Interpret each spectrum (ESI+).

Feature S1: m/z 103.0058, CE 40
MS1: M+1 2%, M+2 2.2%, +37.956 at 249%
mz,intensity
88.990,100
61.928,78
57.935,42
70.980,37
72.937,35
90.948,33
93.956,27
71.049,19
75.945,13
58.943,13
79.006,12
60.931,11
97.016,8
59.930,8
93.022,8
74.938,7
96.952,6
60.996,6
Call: Likely inorganic or metal-containing ion. RT 12.7 min.

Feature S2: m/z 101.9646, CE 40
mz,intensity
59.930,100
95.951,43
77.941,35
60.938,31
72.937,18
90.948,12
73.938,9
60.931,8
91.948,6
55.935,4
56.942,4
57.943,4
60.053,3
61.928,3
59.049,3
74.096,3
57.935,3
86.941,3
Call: Likely inorganic or metal-containing ion. The spectrum may be mixed. RT 12.8 min.

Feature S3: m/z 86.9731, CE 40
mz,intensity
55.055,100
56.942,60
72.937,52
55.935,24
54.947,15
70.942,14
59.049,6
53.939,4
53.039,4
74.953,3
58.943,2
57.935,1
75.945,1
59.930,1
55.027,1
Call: Likely inorganic or metal-containing ion. The spectrum may be mixed. RT 12.8 min.

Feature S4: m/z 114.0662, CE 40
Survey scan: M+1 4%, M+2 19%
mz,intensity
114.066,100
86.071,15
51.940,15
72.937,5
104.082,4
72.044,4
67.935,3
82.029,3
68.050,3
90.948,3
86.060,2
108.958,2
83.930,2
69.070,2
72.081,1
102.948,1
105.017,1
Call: Best ion formula, uncertain: C4H8N3O+. This spectrum alone may not be enough to confirm it. RT 12.5 min.

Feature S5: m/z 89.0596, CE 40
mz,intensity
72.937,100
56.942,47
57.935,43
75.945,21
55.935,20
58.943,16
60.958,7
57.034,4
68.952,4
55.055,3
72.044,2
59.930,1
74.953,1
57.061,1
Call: Likely inorganic or metal-containing ion. The spectrum may be mixed. RT 12.4 min.

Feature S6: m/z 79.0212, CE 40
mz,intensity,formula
79.021,100,C2H7OS+ (precursor)
63.998,92,
61.011,24,C2H5S+
62.019,8,
62.990,3,
77.038,1,
Call: [M+H]+ of C2H6OS; probably Dimethyl sulfoxide, C[S+](C)[O-] or a near isomer. RT 12.3 min.
Candidates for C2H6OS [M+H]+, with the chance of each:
Dimethyl sulfoxide, C[S+](C)[O-] (45%)
none of these (55%)

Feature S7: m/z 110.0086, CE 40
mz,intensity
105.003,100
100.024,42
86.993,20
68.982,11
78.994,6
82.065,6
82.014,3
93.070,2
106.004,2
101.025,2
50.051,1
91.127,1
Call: Probably not a sample metabolite as such: magnesium adduct ion, MgC3H4NO2+. The spectrum may be mixed. RT 12.6 min.

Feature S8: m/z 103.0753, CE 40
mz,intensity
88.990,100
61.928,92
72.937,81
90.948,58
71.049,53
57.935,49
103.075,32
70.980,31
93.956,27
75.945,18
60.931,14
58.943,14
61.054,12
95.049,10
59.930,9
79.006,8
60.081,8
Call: C5H11O2+; most likely C5H10O2 as [M+H]+. No structure assigned. Much of the strong signal is not assigned to this ion. The spectrum may be mixed. RT 12.6 min.

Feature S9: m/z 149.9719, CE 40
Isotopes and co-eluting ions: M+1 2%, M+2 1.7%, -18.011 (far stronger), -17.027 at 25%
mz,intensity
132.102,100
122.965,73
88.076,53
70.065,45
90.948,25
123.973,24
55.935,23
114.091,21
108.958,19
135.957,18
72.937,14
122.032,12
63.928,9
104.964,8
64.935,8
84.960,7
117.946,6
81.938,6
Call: Likely inorganic or metal-containing ion. RT 12.7 min.

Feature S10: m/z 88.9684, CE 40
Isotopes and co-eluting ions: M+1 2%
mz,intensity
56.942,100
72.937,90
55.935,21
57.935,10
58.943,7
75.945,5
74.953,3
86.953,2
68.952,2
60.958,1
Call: Likely inorganic or metal-containing ion. RT 12.8 min.

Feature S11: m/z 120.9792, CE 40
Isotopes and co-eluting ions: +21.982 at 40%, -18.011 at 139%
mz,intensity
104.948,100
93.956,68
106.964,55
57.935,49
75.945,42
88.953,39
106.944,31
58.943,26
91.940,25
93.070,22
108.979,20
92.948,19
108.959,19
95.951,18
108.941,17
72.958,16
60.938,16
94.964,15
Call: Likely inorganic or metal-containing ion. RT 12.7 min.

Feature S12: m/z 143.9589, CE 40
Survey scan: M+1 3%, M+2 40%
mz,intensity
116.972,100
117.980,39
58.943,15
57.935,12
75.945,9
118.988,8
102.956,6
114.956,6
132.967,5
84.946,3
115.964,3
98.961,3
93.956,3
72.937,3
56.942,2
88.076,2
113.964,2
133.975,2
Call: Likely inorganic or metal-containing ion. RT 12.8 min.

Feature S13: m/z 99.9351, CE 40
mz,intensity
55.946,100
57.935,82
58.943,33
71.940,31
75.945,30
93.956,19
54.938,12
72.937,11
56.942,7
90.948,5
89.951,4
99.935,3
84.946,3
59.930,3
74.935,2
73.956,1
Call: Likely inorganic or metal-containing ion. The spectrum may be mixed. RT 12.8 min.

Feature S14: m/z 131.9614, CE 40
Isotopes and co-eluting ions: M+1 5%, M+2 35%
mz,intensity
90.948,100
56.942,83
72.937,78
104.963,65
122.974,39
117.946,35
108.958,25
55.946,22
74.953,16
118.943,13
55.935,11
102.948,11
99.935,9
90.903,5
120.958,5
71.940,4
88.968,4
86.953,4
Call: Likely inorganic or metal-containing ion. RT 12.8 min.

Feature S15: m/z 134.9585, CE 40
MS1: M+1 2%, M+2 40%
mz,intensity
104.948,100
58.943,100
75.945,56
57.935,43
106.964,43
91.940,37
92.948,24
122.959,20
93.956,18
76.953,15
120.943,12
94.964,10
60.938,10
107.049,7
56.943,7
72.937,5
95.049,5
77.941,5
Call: Likely inorganic or metal-containing ion. RT 12.8 min.

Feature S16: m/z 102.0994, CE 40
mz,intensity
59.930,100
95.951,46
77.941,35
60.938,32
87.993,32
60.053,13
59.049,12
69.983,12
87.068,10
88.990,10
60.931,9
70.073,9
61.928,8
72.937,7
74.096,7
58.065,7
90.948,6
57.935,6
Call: No confident formula. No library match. The spectrum may be mixed. RT 12.7 min.

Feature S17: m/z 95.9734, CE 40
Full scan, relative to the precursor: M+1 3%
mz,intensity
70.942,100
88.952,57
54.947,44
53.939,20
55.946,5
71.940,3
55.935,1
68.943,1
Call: Likely inorganic or metal-containing ion. RT 12.8 min.

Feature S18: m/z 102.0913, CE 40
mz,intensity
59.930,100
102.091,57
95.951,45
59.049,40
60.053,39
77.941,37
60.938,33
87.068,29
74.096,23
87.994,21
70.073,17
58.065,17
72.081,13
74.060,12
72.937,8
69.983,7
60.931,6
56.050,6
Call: Best ion formula, uncertain: C5H12NO+. Possibly formed in the source. Much of the strong signal is not assigned to this ion. The spectrum may be mixed. RT 12.6 min.

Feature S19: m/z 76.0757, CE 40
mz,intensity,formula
58.065,100,C3H8N+
59.049,83,C3H7O+
76.076,56,C3H10NO+ (precursor)
53.031,11,
55.455,10,
55.663,9,
Call: C3H10NO+; most likely C3H9NO as [M+H]+. No structure assigned. Likely class: Organonitrogen compounds. RT 12.4 min.
Candidates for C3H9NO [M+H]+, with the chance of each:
Alaninol, CC(N)CO (30%)
1-Amino-2-propanol, CC(O)CN (26%)
Trimethylamine N-oxide, C[N+](C)(C)[O-] (15%)
none of these (29%)

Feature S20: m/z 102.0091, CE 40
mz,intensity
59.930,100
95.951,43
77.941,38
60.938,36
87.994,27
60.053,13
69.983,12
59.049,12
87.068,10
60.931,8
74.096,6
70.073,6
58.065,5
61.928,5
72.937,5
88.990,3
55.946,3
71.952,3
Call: No confident formula. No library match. The spectrum may be mixed. RT 12.7 min.

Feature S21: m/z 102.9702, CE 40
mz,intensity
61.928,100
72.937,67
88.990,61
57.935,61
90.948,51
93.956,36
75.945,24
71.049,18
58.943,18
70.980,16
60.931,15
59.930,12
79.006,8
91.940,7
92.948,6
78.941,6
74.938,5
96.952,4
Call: Likely inorganic or metal-containing ion. The spectrum may be mixed. RT 12.7 min.

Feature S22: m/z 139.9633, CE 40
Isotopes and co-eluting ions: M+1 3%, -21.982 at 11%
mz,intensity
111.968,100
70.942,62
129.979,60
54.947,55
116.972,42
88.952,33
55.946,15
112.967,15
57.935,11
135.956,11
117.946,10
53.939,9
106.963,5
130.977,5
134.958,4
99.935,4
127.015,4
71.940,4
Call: Likely inorganic or metal-containing ion. RT 12.8 min.

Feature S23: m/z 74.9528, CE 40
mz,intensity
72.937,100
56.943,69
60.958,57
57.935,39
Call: Likely inorganic or metal-containing ion. The spectrum may be mixed. RT 12.8 min.

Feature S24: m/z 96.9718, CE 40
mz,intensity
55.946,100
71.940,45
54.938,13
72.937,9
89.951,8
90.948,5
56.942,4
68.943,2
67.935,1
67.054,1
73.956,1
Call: Likely inorganic or metal-containing ion. RT 12.7 min.

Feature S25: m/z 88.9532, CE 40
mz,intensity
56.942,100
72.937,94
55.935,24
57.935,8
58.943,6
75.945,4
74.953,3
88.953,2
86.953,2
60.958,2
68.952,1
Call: Likely inorganic or metal-containing ion. The spectrum may be mixed. RT 12.8 min.

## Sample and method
Organism: Homo sapiens
Acquired on: Thermo Q Exactive HF-X Orbitrap
Material: monocytes (cultured cells)
Method: reversed phase C18, positive mode
Treatment: beta-glucan
Run details: chromatography: Reversed phase; ACQUITY UPLC BEH C18 (100 x 2.1mm,1.7um); sample source: Cultured cells
Study: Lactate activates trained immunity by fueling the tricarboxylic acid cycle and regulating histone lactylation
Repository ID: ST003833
